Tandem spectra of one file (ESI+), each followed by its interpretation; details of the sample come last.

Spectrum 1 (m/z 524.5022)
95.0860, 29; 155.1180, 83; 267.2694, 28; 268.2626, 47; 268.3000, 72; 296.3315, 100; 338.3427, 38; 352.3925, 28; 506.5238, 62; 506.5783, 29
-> Likely the lipid Cer 33:1;O2 (C33H65NO3, [M+H]+). Observed at 55.2 min.
Annotated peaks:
352.3925: C24H50N+ (C9H16O3 lost)
338.3427: C22H44NO+ (C11H22O2 lost)
296.3315: C20H42N+
268.3000: C18H38N+
268.2626: C17H34NO+
267.2694: C18H35O+
95.0860: C7H11+

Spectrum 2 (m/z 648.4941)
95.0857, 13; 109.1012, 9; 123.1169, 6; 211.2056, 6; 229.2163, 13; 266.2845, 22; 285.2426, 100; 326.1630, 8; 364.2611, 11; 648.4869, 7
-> Tentatively the lipid PE O-30:1 (C35H70NO7P, [M+H]+). Observed at 55.2 min.
Annotated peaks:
364.2611: C18H39NO4P+
285.2426: C17H33O3+
266.2845: C18H36N+
229.2163: C14H29O2+
211.2056: C14H27O+
123.1169: C9H15+
109.1012: C8H13+
95.0857: C7H11+

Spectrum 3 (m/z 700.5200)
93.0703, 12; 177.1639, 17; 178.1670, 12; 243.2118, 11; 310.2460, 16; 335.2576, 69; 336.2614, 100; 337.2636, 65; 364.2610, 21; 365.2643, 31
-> Fragments with one fitting formula: 93.0703 C7H9+. No confident formula. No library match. Observed at 55.3 min.

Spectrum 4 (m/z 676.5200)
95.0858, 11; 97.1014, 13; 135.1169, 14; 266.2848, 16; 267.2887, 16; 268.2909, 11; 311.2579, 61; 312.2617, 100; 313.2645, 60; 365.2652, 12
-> Fragments with one fitting formula: 135.1169 C10H15+, 97.1014 C7H13+, 95.0858 C7H11+. No confident formula. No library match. Observed at 55.7 min.

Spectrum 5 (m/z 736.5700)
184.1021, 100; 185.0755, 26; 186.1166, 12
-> Best ion formula, uncertain: C43H78NO8+. This scan alone may not settle the call. Much of the strong signal is not assigned to this ion. Observed at 55.9 min.

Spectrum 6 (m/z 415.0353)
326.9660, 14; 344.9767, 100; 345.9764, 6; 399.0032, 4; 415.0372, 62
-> Reads as inorganic or metal-containing ion. Observed at 56.2 min.

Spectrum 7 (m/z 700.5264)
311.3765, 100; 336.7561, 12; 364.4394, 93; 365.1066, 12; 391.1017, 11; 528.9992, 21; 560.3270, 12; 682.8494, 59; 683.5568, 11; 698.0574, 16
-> Best ion formula, uncertain: C39H75NO7P+. Much of the strong signal is not assigned to this ion. Observed at 56.4 min.

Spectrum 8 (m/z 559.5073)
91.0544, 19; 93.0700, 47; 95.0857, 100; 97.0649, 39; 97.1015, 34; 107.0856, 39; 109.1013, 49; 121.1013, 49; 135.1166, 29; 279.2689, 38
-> Candidate ion formulas, none certain: C37H67O3+ (score 0.79, explains 100%). The first would be C37H66O3 as [M+H]+. Under C37H67O3+: peaks explained: 279.2689 C19H35O+, 135.1166 C10H15+, 121.1013 C9H13+, 109.1013 C8H13+, 107.0856 C8H11+, 97.1015 C7H13+, 97.0649 C6H9O+, 95.0857 C7H11+, 93.0700 C7H9+, 91.0544 C7H7+. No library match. Observed at 56.5 min.

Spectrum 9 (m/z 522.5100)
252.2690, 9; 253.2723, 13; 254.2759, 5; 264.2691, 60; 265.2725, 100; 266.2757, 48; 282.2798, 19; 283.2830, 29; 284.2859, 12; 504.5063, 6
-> Reads as inorganic or metal-containing ion. This scan alone may not settle the call. Observed at 56.7 min.

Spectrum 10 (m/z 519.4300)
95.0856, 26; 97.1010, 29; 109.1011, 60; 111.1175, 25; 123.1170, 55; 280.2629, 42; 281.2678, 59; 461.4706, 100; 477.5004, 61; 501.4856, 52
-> Fragments with one fitting formula: 123.1170 C9H15+, 111.1175 C8H15+, 109.1011 C8H13+, 97.1010 C7H13+, 95.0856 C7H11+. No confident formula. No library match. Observed at 56.8 min.

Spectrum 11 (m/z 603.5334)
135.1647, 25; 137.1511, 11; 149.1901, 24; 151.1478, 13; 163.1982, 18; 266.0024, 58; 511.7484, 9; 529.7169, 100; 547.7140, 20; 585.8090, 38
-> Best ion formula, uncertain: C39H71O4+. Observed at 56.9 min.

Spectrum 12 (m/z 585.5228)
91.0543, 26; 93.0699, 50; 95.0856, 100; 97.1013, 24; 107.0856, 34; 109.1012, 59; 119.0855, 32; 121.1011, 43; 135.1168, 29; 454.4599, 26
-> Best ion formula, uncertain: C39H69O3+. Observed at 57.0 min.
Annotated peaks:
135.1168: C10H15+
121.1011: C9H13+
119.0855: C9H11+
109.1012: C8H13+
107.0856: C8H11+
97.1013: C7H13+
95.0856: C7H11+
93.0699: C7H9+
91.0543: C7H7+

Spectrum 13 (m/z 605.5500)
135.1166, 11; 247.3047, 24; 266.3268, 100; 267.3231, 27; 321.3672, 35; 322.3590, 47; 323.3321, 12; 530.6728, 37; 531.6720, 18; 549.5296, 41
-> Best ion formula, uncertain: C39H73O4+. Observed at 57.0 min.

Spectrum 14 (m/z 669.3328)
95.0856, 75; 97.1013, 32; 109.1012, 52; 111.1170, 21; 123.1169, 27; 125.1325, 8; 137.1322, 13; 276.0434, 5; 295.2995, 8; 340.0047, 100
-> Fragments with one fitting formula: 137.1322 C10H17+, 125.1325 C9H17+, 123.1169 C9H15+, 111.1170 C8H15+, 109.1012 C8H13+, 97.1013 C7H13+, 95.0856 C7H11+. No confident formula. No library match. Observed at 57.1 min.

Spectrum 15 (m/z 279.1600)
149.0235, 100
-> Tentatively Dibutyl phthalate, CCCCOC(=O)c1ccccc1C(=O)OCCCC or a related isomer (C16H22O4, [M+H]+). Observed at 57.5 min.
Annotated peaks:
149.0235: C8H5O3+ (C8H18O lost)
Candidates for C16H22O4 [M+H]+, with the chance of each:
Dibutyl phthalate, CCCCOC(=O)c1ccccc1C(=O)OCCCC, p=52%
Diisobutyl phthalate, CC(C)COC(=O)c1ccccc1C(=O)OCC(C)C, p=7%
MEHP, CCCCC(CC)COC(=O)c1ccccc1C(=O)O, p=5%
not listed, p=36%

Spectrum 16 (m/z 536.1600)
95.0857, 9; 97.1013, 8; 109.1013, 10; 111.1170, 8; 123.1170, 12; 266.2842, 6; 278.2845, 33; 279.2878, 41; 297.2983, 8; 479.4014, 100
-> Fragments with one fitting formula: 123.1170 C9H15+, 111.1170 C8H15+, 109.1013 C8H13+, 97.1013 C7H13+, 95.0857 C7H11+. No confident formula. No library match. Observed at 57.5 min.

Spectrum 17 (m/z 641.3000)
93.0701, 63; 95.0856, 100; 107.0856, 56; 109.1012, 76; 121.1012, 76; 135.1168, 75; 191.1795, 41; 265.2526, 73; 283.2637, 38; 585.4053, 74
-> Best ion formula, uncertain: C28H49O16+. Observed at 57.5 min.
Annotated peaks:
283.2637: C18H35O2+
265.2526: C18H33O+
191.1795: C14H23+
135.1168: C10H15+
121.1012: C9H13+
109.1012: C8H13+
107.0856: C8H11+
95.0856: C7H11+
93.0701: C7H9+

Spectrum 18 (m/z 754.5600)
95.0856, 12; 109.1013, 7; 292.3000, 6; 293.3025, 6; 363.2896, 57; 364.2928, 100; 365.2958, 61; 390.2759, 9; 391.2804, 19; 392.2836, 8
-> Fragments with one fitting formula: 109.1013 C8H13+, 95.0856 C7H11+. No confident formula. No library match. Observed at 57.7 min.

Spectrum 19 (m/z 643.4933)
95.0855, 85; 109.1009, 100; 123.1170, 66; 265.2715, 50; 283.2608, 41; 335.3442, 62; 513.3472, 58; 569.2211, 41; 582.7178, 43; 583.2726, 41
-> Best ion formula, uncertain: C40H67O6+. This scan alone may not settle the call. Observed at 57.9 min.

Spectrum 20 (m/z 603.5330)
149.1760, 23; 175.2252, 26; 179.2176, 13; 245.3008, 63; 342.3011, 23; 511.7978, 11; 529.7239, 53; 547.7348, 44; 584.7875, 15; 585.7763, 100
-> Ion formula C39H71O4+; adduct and structure open. This scan alone may not settle the call. Observed at 58.0 min.

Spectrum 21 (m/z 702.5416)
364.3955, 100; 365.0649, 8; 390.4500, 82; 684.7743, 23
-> Ion formula C39H77NO7P+; adduct and structure open. This scan alone may not settle the call. Observed at 58.1 min.

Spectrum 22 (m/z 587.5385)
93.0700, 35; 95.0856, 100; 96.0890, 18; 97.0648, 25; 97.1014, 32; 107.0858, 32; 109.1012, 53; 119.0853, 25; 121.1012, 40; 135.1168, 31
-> Best ion formula, uncertain: C39H71O3+. Observed at 58.6 min.
Annotated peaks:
135.1168: C10H15+
121.1012: C9H13+
119.0853: C9H11+
109.1012: C8H13+
107.0858: C8H11+
97.1014: C7H13+
97.0648: C6H9O+
95.0856: C7H11+
93.0700: C7H9+

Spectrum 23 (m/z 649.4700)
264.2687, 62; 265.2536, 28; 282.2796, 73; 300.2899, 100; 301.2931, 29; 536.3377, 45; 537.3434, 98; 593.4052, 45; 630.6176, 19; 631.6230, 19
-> No confident formula. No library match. Observed at 58.6 min.

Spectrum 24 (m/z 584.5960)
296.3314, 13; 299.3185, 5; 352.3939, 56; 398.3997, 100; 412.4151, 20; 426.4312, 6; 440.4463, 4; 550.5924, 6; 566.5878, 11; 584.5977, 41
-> Best ion formula, uncertain: C37H78NO3+. Observed at 58.9 min.
Annotated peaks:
584.5977: C37H78NO3+ (precursor)
566.5878: C37H76NO2+ (H2O lost)
440.4463: C28H58NO2+ (C9H20O lost)
426.4312: C27H56NO2+ (C10H22O lost)
412.4151: C26H54NO2+ (C11H24O lost)
398.3997: C25H52NO2+ (C12H26O lost)
352.3939: C24H50N+
296.3314: C20H42N+

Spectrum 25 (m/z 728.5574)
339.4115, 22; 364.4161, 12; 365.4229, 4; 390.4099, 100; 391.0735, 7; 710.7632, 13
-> C41H79NO7P+; most likely C41H78NO7P as [M+H]+. No structure assigned. This scan alone may not settle the call. Observed at 58.9 min.
Annotated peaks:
390.4099: C27H52N+

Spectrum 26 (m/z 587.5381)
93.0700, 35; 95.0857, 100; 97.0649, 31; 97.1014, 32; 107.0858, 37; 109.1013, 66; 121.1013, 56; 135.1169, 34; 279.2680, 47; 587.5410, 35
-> Best ion formula, uncertain: C39H71O3+. Observed at 59.0 min.
Annotated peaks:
587.5410: C39H71O3+ (precursor)
279.2680: C19H35O+
135.1169: C10H15+
121.1013: C9H13+
109.1013: C8H13+
107.0858: C8H11+
97.1014: C7H13+
97.0649: C6H9O+
95.0857: C7H11+
93.0700: C7H9+

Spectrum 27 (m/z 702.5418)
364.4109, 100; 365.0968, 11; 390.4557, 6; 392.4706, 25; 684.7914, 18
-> Best ion formula, uncertain: C39H77NO7P+. Much of the strong signal is not assigned to this ion. Observed at 59.1 min.

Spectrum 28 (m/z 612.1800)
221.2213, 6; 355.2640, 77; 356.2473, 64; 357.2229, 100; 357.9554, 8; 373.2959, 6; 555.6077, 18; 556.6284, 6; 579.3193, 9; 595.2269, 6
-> Reads as siloxane background ion. This scan alone may not settle the call. Observed at 59.2 min.

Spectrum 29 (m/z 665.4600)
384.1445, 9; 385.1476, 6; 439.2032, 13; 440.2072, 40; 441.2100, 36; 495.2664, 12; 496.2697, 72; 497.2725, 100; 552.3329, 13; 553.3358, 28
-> Best ion formula, uncertain: C42H64O4P+. What was isolated is the M+2 isotope of that ion. Observed at 59.4 min.

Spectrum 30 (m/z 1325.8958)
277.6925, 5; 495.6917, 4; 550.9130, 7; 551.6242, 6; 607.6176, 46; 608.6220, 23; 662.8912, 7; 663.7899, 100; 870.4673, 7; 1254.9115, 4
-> Best ion formula, uncertain: C84H127O8P2+. This ion alone may not settle the call. Much of the strong signal is not assigned to this ion. Observed at 59.4 min.

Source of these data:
Species: Homo sapiens
Instrument: LTQ Orbitrap Velos
Time: 24 h
Treatment: mock infection
Method: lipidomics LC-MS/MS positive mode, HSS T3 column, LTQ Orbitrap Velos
Material: primary human airway epithelial cells
Title: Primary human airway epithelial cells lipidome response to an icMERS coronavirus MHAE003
